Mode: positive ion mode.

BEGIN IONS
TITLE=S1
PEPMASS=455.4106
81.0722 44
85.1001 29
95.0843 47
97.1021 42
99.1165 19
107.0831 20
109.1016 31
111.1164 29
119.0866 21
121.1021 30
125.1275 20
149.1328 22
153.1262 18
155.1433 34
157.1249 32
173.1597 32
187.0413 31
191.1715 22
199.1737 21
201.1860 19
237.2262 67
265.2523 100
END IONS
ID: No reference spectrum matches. No confident formula. By mass alone: 149.1328 C11H17+, 121.1021 C9H13+, 119.0866 C9H11+, 109.1016 C8H13+, 97.1021 C7H13+. Retention 9.0 min.

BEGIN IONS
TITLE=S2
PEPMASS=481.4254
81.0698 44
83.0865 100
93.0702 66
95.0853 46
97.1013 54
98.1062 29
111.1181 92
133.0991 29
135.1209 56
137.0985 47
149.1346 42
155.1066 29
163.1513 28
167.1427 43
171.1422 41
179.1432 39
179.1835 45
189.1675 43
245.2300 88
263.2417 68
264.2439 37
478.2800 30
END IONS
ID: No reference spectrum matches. No confident formula. By mass alone: 111.1181 C8H15+, 97.1013 C7H13+, 95.0853 C7H11+, 93.0702 C7H9+, 83.0865 C6H11+, 81.0698 C6H9+. Retention 9.2 min.

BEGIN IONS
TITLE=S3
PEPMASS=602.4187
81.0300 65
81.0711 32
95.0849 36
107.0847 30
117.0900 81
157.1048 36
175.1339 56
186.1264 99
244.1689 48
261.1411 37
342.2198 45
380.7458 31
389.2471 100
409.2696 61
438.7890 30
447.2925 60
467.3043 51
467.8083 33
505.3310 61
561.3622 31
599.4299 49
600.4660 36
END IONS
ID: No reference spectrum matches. No confident formula. By mass alone: 81.0711 C6H9+. Retention 9.4 min.

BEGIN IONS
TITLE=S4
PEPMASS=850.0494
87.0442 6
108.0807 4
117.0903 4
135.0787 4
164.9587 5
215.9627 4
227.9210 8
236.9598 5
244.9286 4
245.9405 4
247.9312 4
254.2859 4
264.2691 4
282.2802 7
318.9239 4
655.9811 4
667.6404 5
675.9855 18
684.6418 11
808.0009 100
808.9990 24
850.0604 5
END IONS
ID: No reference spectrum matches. No confident formula. Precursor loses C3H6 to 808.0009. By mass alone: 87.0442 C4H7O2+. Retention 9.8 min.

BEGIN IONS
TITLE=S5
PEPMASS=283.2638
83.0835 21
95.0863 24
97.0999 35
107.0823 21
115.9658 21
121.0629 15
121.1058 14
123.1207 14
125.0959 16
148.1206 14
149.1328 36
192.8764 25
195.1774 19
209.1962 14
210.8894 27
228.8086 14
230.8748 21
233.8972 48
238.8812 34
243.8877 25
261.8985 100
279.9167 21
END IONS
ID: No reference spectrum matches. No confident formula. By mass alone: 95.0863 C7H11+. Retention 9.8 min.

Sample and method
Species: Homo sapiens
Mass spectrometer: maXis
Sample: treatment: antibiotic use within <6 months; clinical group: vaginal birth; extract: 90% EtOH; material: stool
Data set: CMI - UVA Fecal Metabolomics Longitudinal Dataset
